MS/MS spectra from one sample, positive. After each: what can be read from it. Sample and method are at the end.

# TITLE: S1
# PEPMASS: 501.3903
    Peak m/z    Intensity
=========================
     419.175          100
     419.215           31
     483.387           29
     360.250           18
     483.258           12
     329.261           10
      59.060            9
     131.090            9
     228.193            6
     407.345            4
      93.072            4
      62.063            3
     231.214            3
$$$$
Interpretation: Best ion formula, uncertain: C32H53O4+. A better scan would help confirm this. RT 1.1 min.

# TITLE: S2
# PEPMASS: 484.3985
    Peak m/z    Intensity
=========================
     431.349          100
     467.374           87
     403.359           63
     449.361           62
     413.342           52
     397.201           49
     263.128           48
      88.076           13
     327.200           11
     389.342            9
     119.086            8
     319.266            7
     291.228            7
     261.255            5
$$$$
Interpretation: Best ion formula, uncertain: C28H54NO5+. Estimated probability 0.69. RT 1.1 min.
Assigned peaks: 119.086 C9H11+ | 389.342 C26H45O2+ (C2H9NO3 lost) | 403.359 C27H47O2+ (CH7NO3 lost) | 413.342 C28H45O2+ (H9NO3 lost) | 449.361 C28H49O4+ (H2O + NH3 lost) | 467.374 C28H51O5+ (NH3 lost)

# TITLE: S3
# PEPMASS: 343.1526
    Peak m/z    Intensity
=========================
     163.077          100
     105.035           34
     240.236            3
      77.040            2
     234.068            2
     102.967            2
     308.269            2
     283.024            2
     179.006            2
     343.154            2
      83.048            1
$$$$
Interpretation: Tentatively Di(propylene glycol) dibenzoate, CC(COCC(C)OC(=O)c1ccccc1)OC(=O)c1ccccc1 (C20H22O5, [M+H]+). Likely class: Benzene and substituted derivatives. A better scan would help confirm this. Estimated probability 0.57. RT 1.0 min.
Ranked candidates for C20H22O5 [M+H]+: Di(propylene glycol) dibenzoate, CC(COCC(C)OC(=O)c1ccccc1)OC(=O)c1ccccc1 57% | 2-(2-benzoyloxypropoxy)propyl benzoate, CC(COC(=O)c1ccccc1)OCC(C)OC(=O)c1ccccc1 10% | 3-(3-benzoyloxypropoxy)propyl benzoate, O=C(OCCCOCCCOC(=O)c1ccccc1)c1ccccc1 9% | 2-(1-benzoyloxypropan-2-yloxy)propyl benzoate, CC(COC(=O)c1ccccc1)OC(C)COC(=O)c1ccccc1 8% | not listed 16%
Assigned peaks: 163.077 C10H11O2+ (C10H12O3 lost) | 343.154 C20H23O5+ precursor

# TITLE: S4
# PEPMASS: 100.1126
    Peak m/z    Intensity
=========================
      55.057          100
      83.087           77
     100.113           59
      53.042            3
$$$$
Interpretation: Composition C6H14N+; not identified further. RT 1.1 min.

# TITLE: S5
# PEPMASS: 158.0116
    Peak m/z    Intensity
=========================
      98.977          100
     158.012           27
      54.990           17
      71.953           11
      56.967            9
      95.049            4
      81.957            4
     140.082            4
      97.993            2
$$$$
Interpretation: Likely inorganic or metal-containing ion. Estimated probability 0.80. RT 1.2 min.

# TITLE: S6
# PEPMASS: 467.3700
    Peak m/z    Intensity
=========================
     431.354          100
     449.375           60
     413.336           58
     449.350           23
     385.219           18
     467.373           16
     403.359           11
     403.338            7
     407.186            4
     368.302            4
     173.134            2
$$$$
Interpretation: Best ion formula, uncertain: C28H51O5+. A better scan would help confirm this. RT 1.1 min.

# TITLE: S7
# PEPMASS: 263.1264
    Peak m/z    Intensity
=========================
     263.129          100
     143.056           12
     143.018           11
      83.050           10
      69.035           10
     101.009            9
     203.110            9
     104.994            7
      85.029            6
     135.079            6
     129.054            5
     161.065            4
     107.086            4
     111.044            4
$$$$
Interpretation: Best ion formula, uncertain: C15H19O4+. A better scan would help confirm this. RT 1.1 min.

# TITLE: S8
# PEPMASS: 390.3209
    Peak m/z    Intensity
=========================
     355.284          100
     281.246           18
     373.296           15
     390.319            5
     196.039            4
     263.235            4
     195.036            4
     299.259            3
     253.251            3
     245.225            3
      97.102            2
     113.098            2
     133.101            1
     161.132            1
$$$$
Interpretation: Likely formula C21H40O5 ([M+NH4]+, ion C21H44NO5+). Likely class: Glycerolipids. Estimated probability 0.99. RT 1.3 min.
Assigned peaks: 355.284 C21H39O4+ (H2O + NH3 lost) | 373.296 C21H41O5+ (NH3 lost) | 390.319 C21H44NO5+ precursor

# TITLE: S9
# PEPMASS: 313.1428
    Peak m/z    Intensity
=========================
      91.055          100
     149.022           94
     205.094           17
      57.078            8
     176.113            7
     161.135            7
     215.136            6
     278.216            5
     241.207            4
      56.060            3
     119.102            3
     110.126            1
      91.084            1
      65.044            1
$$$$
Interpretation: Composition C19H21O4+; not identified further. A better scan would help confirm this. RT 1.1 min.

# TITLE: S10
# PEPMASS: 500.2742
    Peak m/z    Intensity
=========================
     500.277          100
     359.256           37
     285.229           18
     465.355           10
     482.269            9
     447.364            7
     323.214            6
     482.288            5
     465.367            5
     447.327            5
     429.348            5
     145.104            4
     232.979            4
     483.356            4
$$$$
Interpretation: Best ion formula, uncertain: C25H43NO7P+. RT 1.1 min.

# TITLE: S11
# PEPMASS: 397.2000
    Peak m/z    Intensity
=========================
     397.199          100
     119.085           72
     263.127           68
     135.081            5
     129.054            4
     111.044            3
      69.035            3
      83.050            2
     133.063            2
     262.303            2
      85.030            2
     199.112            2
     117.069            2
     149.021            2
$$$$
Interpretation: Composition C24H29O5+; not identified further. Estimated probability 0.94. RT 1.1 min.
Ranked candidates for C24H30O6 [M+H-H2O]+: Dimethyldibenzylidene sorbitol, Cc1ccc(C2OC3COC(c4ccc(C)c(C)c4)OC3C(C(O)CO)O2)cc1C 21% | Cc1ccc(C)c(C2OC3COC(c4cc(C)ccc4C)OC3C(C(O)CO)O2)c1 4% | not listed 75%
Assigned peaks: 119.085 C9H11+ | 129.054 C6H9O3+ | 135.081 C9H11O+ | 263.127 C15H19O4+ (C9H10O lost) | 397.199 C24H29O5+ precursor

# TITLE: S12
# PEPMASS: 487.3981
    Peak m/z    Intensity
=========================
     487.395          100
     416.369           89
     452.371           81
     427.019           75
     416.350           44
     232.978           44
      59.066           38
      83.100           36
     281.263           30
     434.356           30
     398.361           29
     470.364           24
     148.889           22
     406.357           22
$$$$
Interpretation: Best ion formula, uncertain: C28H55O6+. A better scan would help confirm this. RT 1.2 min.

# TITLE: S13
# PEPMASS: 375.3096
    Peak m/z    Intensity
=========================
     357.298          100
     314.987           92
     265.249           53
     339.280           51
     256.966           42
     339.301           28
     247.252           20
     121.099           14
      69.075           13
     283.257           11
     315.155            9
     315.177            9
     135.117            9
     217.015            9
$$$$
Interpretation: Composition C21H43O5+; not identified further. Much of the strong signal is not assigned to this ion. RT 1.3 min.

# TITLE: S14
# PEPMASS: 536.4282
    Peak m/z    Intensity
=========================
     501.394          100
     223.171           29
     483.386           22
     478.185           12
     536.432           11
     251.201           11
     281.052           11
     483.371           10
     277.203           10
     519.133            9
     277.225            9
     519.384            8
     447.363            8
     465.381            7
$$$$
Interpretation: Best ion formula, uncertain: C32H58NO5+. Estimated probability 0.77. RT 1.1 min.
Assigned peaks: 223.171 C14H23O2+ | 251.201 C16H27O2+ | 277.203 C14H29O5+ | 447.363 C32H47O+ (H11NO4 lost) | 483.386 C32H51O3+ (2 H2O + NH3 lost) | 501.394 C32H53O4+ (H2O + NH3 lost) | 536.432 C32H58NO5+ precursor

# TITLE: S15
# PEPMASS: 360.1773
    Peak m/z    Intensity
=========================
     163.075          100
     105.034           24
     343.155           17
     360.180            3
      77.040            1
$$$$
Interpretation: Tentatively Di(propylene glycol) dibenzoate, CC(COCC(C)OC(=O)c1ccccc1)OC(=O)c1ccccc1 or a related isomer (C20H22O5, [M+NH4]+). Estimated probability 0.58. RT 1.0 min.
Ranked candidates for C20H22O5 [M+NH4]+: Di(propylene glycol) dibenzoate, CC(COCC(C)OC(=O)c1ccccc1)OC(=O)c1ccccc1 40% | 3-(3-benzoyloxypropoxy)propyl benzoate, O=C(OCCCOCCCOC(=O)c1ccccc1)c1ccccc1 8% | 2-(2-benzoyloxypropoxy)propyl benzoate, CC(COC(=O)c1ccccc1)OCC(C)OC(=O)c1ccccc1 4% | 2-(1-benzoyloxypropan-2-yloxy)propyl benzoate, CC(COC(=O)c1ccccc1)OC(C)COC(=O)c1ccccc1 3% | not listed 45%
Assigned peaks: 105.034 C7H5O+ | 163.075 C10H11O2+ (C10H15NO3 lost) | 343.155 C20H23O5+ (NH3 lost) | 360.180 C20H26NO5+ precursor

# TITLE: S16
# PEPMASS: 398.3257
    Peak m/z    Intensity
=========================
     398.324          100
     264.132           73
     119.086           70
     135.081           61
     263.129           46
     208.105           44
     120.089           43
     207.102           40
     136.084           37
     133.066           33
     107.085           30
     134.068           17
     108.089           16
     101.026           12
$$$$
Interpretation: Best ion formula, uncertain: C23H44NO4+. RT 1.2 min.

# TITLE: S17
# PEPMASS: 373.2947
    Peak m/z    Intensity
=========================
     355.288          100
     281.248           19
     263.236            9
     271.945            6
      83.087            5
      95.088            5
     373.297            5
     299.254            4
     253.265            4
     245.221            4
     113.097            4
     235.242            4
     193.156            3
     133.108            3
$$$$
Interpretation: Best ion formula, uncertain: C21H41O5+. A better scan would help confirm this. RT 1.3 min.

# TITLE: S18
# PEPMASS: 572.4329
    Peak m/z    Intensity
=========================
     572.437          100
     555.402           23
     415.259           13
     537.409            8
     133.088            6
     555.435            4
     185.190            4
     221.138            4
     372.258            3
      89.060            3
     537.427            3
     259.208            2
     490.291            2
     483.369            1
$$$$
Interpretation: Composition C28H62NO10+; not identified further. A better scan would help confirm this. RT 1.1 min.

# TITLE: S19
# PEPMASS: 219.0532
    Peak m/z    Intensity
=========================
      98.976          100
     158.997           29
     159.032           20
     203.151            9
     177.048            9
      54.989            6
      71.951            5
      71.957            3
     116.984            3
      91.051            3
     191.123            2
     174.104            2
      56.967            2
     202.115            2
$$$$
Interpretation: Likely metal adduct ion. Estimated probability 0.60. RT 1.2 min.

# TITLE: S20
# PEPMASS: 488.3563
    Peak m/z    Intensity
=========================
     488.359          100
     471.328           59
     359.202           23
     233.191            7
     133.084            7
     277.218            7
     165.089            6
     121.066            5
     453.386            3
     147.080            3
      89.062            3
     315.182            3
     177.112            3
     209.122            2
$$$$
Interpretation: Composition C26H50NO7+; not identified further. A better scan would help confirm this. RT 1.2 min.

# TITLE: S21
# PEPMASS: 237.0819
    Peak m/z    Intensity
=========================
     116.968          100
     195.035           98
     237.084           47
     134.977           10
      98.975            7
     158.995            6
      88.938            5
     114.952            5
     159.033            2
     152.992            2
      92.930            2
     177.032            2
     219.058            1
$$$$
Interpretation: Likely calcium adduct ion: CaC8H21O3S+. Estimated probability 0.93. RT 1.1 min.

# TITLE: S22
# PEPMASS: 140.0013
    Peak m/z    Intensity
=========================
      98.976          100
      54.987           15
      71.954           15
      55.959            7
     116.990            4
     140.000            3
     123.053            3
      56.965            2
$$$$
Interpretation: Likely inorganic or metal-containing ion. Estimated probability 0.80. RT 1.1 min.

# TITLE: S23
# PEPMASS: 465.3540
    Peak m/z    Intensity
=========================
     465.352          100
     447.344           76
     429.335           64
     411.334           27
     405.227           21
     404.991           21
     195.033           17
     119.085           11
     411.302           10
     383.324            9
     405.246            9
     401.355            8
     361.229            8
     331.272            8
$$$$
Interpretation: Neutral losses: H2O to 447.344, 2 H2O to 429.335. No confident formula. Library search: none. RT 0.9 min.

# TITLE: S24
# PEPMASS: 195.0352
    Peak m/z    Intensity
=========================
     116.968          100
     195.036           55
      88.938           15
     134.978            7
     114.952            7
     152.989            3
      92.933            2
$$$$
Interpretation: Likely inorganic or metal-containing ion. Estimated probability 0.80. RT 1.2 min.

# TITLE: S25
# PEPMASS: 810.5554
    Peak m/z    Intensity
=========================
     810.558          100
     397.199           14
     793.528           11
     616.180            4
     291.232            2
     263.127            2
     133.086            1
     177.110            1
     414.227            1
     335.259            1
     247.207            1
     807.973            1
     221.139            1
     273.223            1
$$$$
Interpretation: Likely formula C41H76O14 ([M+NH4]+, ion C41H80NO14+). A better scan would help confirm this. Estimated probability 0.70. RT 1.3 min.
Ranked candidates for C41H76O14 [M+NH4]+: CCCCCCCCCc1ccc(OCCOCCOCCOCCOCCOCCOCCOCCOCCOCCOCCOCCOCCO)cc1 29% | not listed 71%
Assigned peaks: 133.086 C6H13O3+ | 221.139 C10H21O5+ | 247.207 C17H27O+ | 263.127 C15H19O4+ | 291.232 C19H31O2+ | 335.259 C21H35O3+ | 397.199 C24H29O5+ | 414.227 C24H32NO5+ | 793.528 C41H77O14+ (NH3 lost) | 810.558 C41H80NO14+ precursor

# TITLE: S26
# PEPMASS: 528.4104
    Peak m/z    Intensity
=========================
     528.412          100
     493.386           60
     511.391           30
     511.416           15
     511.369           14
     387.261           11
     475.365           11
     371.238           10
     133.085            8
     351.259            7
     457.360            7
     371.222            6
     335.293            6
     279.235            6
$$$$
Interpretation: Best ion formula, uncertain: C26H58NO9+. A better scan would help confirm this. RT 1.2 min.

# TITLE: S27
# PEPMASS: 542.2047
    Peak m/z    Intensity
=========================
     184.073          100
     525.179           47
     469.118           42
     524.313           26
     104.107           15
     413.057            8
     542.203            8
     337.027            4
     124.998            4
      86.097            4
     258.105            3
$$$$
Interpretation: Neutral losses: NH3 to 525.179. Low-mass fragments fit 104.107 C5H14NO+. Candidate ion formulas, none certain: C34H28N3O4+, score 0.09. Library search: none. RT 1.0 min.

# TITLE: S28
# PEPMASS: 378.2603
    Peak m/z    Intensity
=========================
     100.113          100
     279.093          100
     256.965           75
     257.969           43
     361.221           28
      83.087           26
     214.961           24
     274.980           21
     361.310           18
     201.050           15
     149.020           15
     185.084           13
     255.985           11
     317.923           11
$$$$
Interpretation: Best ion formula, uncertain: C22H36NO4+. A better scan would help confirm this. Much of the strong signal is not assigned to this ion. RT 1.2 min.

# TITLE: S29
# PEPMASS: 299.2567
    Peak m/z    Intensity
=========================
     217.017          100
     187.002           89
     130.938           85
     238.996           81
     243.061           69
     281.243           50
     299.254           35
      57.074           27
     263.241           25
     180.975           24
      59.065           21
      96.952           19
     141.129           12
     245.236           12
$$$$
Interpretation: Best ion formula, uncertain: C18H35O3+. Much of the strong signal is not assigned to this ion. RT 1.1 min.

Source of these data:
Source: Homo sapiens
Material: fasted plasma
Method: positive mode QTOF
Clinical group: bipolar disorder (type I)
Dataset: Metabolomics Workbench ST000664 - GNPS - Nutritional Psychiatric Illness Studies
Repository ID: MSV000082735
